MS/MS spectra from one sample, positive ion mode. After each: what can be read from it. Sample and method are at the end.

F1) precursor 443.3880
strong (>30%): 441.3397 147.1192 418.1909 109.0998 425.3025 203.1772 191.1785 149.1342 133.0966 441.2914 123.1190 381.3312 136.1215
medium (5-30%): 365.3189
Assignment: The ion is C30H51O2+. Some main peaks are unassigned, so the spectrum may be mixed. Eluted at 6.8 min.

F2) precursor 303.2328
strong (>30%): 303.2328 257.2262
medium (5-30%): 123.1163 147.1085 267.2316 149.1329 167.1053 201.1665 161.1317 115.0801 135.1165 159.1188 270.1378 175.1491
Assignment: The ion is C20H31O2+. Eluted at 6.8 min.

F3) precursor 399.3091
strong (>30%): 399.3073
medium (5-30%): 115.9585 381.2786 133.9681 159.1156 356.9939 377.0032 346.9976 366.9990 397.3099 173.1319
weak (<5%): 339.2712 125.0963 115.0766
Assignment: Ion formula probably C21H44NaO5+. Another ion of the same compound would help confirm this. Eluted at 6.8 min.

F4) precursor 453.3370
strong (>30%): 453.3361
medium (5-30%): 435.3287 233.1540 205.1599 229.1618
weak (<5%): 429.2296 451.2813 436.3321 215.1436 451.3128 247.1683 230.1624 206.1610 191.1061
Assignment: Ion formula probably C30H45O3+. Eluted at 6.8 min.

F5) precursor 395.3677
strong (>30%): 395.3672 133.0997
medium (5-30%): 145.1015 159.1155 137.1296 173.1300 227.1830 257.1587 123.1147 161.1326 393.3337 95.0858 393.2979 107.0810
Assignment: Ion formula probably C29H47+. Eluted at 6.9 min.

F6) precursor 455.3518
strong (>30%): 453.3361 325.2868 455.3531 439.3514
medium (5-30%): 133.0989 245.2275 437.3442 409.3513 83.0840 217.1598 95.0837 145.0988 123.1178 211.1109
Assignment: The ion is C30H47O3+. Eluted at 6.9 min.

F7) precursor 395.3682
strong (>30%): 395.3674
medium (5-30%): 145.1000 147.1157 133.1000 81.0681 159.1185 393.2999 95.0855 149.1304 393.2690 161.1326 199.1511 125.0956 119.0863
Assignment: Ion formula probably C29H47+. This scan alone may not settle the call. Eluted at 6.9 min.

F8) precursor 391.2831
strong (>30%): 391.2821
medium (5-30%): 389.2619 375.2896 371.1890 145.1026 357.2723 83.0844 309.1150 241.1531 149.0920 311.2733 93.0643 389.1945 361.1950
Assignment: Small ions: 149.0920 C5H13N2O3+. Formula: undetermined. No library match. Eluted at 6.9 min.

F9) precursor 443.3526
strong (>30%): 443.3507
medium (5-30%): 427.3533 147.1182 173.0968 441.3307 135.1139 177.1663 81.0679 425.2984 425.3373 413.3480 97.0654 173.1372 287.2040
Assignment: Ion formula probably C29H47O3+. Eluted at 6.9 min.

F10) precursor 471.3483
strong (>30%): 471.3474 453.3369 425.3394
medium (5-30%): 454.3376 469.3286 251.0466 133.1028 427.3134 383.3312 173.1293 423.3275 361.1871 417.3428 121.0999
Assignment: Ion formula probably C30H47O4+. Eluted at 6.9 min.

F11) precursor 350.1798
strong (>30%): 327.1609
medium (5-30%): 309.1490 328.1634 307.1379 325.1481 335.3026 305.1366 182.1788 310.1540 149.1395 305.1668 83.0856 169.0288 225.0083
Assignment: Small ions: 149.1395 C5H17N4O+, 83.0856 C6H11+. Formula: undetermined. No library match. Eluted at 6.9 min.

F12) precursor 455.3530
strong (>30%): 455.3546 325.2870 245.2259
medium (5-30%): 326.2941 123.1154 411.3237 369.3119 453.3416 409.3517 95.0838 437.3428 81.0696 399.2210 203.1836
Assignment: Losses from the precursor: H2O to 437.3428. Tentative formulas, best first: C30H47O3+ 0.59. Under C30H47O3+: fragment formulas: 411.3237 C28H43O2+, 325.2870 C24H37+, 245.2259 C18H29+, 81.0696 C6H9+. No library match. Eluted at 7.0 min.

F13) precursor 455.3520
strong (>30%): 325.2898 [C24H37+] 455.3502 [C30H47O3+ (precursor)] 245.2284
medium (5-30%): 326.2922 409.3457 [C29H45O+] 437.3419 [C30H45O2+] 439.3553 95.0852 [C7H11+] 453.3353 81.0681 411.3250 [C28H43O2+] 269.2319 123.1159 [C9H15+] 395.3305 [C28H43O+]
Assignment: Ion C30H47O3+, likely [M+H]+ of C30H46O3; structure open. Eluted at 7.0 min.

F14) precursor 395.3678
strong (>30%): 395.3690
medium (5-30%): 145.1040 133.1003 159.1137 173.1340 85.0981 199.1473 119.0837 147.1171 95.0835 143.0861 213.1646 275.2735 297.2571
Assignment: Small ions: 147.1171 C11H15+, 133.1003 C10H13+. Formula: undetermined. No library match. Eluted at 7.0 min.

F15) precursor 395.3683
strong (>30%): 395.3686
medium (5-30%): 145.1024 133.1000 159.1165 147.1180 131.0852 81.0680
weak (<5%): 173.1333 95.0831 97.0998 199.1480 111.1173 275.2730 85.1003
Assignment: Ion formula probably C29H47+. This scan alone may not settle the call. Eluted at 7.0 min.

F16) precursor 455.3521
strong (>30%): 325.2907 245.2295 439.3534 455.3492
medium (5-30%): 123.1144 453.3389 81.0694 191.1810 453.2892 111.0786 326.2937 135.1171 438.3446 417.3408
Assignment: The ion is C30H47O3+. Eluted at 7.0 min.

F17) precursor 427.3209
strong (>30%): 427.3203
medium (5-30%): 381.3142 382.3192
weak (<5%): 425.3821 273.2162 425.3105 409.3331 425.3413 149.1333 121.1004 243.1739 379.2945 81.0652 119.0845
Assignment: The ion is C28H43O3+. Eluted at 7.0 min.

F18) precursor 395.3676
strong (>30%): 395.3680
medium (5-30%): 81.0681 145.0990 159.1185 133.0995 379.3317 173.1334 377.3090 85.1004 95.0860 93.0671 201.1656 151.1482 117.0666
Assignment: Ion formula probably C29H47+. Eluted at 7.0 min.

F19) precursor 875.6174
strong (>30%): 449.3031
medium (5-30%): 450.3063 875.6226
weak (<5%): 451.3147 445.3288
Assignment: Ion formula probably C56H84NaO6+. Likely class: Steroids and steroid derivatives. Eluted at 7.0 min.

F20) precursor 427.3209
strong (>30%): 427.3212 [C28H43O3+ (precursor)] 381.3156 [C27H41O+]
medium (5-30%): 382.3171 273.2208 [C19H29O+]
weak (<5%): 425.3373 383.3208 243.1796 135.1163 [C10H15+] 95.0850 [C7H11+] 409.3055 385.2078 149.1331 [C11H17+] 137.1306 125.1328 [C9H17+]
Assignment: Ion C28H43O3+, likely [M+H]+ of C28H42O3; structure open. Eluted at 7.0 min.

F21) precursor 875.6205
strong (>30%): 449.3018 [C28H42NaO3+] 450.3067
medium (5-30%): 875.6149 [C56H84NaO6+ (precursor)] 451.3053 [C26H43O6+]
weak (<5%): 873.5266 623.4572 872.5262 428.3254 871.5312
Assignment: Ion formula probably C56H84NaO6+. Likely class: Steroids and steroid derivatives. Eluted at 7.0 min.

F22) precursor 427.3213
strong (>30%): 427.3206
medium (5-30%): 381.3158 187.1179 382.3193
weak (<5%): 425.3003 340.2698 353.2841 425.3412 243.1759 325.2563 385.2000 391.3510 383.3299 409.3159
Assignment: Ion formula probably C28H43O3+. Eluted at 7.0 min.

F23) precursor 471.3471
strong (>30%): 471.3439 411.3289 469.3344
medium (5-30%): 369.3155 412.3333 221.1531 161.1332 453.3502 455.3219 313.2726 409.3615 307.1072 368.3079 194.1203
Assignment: The ion is C30H47O4+. Eluted at 7.0 min.

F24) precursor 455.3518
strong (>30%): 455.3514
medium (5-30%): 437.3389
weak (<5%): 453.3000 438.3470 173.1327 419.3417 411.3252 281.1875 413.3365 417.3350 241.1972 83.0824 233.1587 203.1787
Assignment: The ion is C30H47O3+. Eluted at 7.1 min.

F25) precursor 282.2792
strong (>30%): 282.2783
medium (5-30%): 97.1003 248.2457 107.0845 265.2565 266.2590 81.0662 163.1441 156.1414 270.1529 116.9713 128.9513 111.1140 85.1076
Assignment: The ion is C18H36NO+. Eluted at 7.1 min.

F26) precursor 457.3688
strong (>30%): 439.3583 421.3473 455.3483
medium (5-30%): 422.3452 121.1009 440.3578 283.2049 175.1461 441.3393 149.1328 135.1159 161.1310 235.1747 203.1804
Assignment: Losses from the precursor: H2O to 439.3583, 2 H2O to 421.3473. Small ions: 149.1328 C11H17+, 135.1159 C10H15+, 121.1009 C9H13+. Formula: undetermined. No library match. Eluted at 7.1 min.

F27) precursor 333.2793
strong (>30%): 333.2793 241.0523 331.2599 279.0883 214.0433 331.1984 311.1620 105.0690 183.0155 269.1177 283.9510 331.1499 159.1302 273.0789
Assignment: Ion formula probably C22H37O2+. This scan alone may not settle the call. Some main peaks are unassigned, so the spectrum may be mixed. Eluted at 7.1 min.

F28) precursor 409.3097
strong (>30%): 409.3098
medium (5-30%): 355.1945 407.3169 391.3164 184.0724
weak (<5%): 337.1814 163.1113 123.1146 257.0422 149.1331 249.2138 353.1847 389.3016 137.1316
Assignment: Losses from the precursor: HF to 389.3016. Small ions: 163.1113 C11H15O+, 137.1316 C10H17+. Formula: undetermined. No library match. Eluted at 7.2 min.

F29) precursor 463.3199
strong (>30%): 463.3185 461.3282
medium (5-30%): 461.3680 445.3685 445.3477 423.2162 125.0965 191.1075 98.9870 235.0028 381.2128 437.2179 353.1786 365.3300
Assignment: Small ions: 125.0965 C8H13O+. Formula: undetermined. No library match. Eluted at 7.2 min.
